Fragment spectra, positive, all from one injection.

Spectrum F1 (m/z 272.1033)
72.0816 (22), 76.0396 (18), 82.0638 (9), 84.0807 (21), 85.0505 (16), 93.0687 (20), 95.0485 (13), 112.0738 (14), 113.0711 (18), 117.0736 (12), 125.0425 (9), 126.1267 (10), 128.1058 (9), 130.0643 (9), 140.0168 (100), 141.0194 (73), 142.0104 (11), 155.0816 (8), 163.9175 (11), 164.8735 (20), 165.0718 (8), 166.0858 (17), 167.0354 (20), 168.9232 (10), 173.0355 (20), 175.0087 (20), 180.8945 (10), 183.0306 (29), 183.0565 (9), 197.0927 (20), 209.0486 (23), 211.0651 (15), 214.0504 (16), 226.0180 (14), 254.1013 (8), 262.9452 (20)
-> Fragments with one fitting formula: 130.0643 C9H8N+, 113.0711 C5H9N2O+, 84.0807 C5H10N+, 76.0396 C2H6NO2+. Commonly read as 84.0807 (lysine or pipecolate immonium), though other structures fit.

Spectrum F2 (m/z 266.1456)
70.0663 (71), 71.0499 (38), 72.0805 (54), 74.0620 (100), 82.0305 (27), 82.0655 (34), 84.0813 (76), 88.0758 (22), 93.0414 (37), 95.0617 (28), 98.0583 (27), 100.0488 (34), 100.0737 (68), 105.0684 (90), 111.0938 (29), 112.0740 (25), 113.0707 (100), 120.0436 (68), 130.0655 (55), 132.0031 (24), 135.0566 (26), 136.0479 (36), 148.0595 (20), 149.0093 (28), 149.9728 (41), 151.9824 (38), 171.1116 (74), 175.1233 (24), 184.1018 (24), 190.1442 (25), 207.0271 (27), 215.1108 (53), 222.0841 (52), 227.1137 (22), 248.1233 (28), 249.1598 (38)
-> Fragments with one fitting formula: 113.0707 C5H9N2O+, 72.0805 C4H10N+.

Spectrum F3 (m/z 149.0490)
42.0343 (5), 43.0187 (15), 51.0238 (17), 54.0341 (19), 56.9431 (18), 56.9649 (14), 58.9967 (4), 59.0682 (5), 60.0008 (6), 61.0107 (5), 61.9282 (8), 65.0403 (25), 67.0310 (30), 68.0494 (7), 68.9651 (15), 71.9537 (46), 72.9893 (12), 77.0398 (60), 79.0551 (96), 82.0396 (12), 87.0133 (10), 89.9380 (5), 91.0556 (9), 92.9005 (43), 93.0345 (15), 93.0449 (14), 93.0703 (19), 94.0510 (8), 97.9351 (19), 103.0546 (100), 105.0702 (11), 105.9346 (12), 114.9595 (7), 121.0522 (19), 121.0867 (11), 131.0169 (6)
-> Fragments with one fitting formula: 103.0546 C8H7+, 68.0494 C4H6N+, 54.0341 C3H4N+, 42.0343 C2H4N+.

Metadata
Source: Homo sapiens
MS platform: 6545 Q-TOF LC/MS
Project: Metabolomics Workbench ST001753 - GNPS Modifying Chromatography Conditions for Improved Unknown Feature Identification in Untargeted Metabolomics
